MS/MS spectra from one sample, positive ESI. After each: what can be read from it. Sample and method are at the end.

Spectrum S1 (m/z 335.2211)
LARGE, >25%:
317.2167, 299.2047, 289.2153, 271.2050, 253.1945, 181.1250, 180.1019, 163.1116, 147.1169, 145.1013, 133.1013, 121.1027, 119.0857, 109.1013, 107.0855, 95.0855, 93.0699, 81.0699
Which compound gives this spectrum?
Mass differences fit CH2O2 to 289.2153, CH2O2 + H2O to 271.2050. Ion C20H31O4+, likely [M+H]+ of C20H30O4; structure open. RT = 275 s.
Structure candidates for C20H30O4 [M+H]+, most likely first: C=CC1(C)CC(O)C2(CCC3C(C)(C(=O)O)CCCC3(C)C2=O)C1, p=13% | CC1(C(=O)O)CCCC2(C)C3CCC4CC3(CCC12)CC4C(=O)O, p=6% | CC(C)C1=CC23CCC4C(C)(C(=O)O)CCCC4(C)C2CC1OO3, p=5% | CC1C(=O)C23CCC4C(C)(C(=O)O)CCCC4(C)C2(O)CCC1C3, p=4% | Agathic acid, C=C1CCC2C(C)(C(=O)O)CCCC2(C)C1CCC(C)=CC(=O)O, p=3% | none of these, p=69%

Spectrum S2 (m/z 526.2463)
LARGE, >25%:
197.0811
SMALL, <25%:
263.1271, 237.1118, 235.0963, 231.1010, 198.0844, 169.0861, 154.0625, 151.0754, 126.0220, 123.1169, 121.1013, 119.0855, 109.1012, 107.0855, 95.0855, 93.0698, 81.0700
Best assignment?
Low-mass fragments fit 123.1169 C9H15+, 107.0855 C8H11+, 95.0855 C7H11+, 81.0700 C6H9+. RT = 276 s

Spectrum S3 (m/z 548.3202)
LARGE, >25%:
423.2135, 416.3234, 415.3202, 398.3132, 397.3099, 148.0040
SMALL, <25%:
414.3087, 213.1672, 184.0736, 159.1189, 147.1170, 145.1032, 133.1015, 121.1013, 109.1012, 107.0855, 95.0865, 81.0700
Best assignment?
Tentative composition C27H50NO8S+. A better scan would help confirm this. RT = 276 s

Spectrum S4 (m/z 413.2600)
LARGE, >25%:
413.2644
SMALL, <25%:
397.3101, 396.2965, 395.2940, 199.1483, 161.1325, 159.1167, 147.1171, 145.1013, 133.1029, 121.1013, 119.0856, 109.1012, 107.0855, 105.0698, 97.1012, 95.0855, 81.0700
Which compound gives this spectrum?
Low-mass fragments fit 159.1167 C12H15+, 145.1013 C11H13+, 107.0855 C8H11+, 95.0855 C7H11+, 81.0700 C6H9+. RT = 278 s

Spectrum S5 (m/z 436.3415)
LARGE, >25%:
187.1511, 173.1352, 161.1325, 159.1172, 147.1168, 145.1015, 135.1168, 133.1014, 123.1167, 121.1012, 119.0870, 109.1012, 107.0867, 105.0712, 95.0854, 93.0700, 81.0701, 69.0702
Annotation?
Tentative composition C26H46NO4+. A better scan would help confirm this. RT = 279 s

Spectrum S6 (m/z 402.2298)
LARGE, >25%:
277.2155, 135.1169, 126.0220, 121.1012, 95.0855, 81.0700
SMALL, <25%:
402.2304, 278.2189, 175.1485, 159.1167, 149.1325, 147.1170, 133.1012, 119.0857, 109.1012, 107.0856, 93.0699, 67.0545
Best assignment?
A weak lead: FA 18:3;O amide of taurine, C20H35NO5S, [M+H]+. RT = 281 s

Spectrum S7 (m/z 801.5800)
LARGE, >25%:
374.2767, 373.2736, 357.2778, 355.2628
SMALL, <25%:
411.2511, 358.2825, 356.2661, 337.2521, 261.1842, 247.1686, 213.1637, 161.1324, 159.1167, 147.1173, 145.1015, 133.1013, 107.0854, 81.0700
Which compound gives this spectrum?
Low-mass fragments fit 161.1324 C12H17+, 159.1167 C12H15+, 147.1173 C11H15+, 145.1015 C11H13+, 81.0700 C6H9+. RT = 282 s

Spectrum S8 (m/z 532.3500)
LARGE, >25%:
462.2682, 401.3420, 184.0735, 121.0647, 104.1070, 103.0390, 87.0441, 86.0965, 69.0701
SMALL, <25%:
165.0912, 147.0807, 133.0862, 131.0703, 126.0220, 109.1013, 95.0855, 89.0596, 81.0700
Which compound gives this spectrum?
Low-mass fragments fit 104.1070 C5H14NO+, 103.0390 C4H7O3+, 87.0441 C4H7O2+, 86.0965 C5H12N+, 69.0701 C5H9+. RT = 283 s

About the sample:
Organism: Mus musculus
Instrument: Q Exactive
Study design: Atherosclerosis-prone Ldlr knockout mice on a high-fat diet were exposed to intermittent hypoxia and hypercapnia (modelling obstructive sleep apnea) or air. Feces were collected longitudinally over 6 weeks to compare gut metabolome changes between exposed and control mice.
Sample: genotype: Ldlr knockout; material: feces; time: age 13 weeks; health: healthy; method: RPLC positive mode Q Exactive; treatment: air (control); medium: high-fat diet
Study: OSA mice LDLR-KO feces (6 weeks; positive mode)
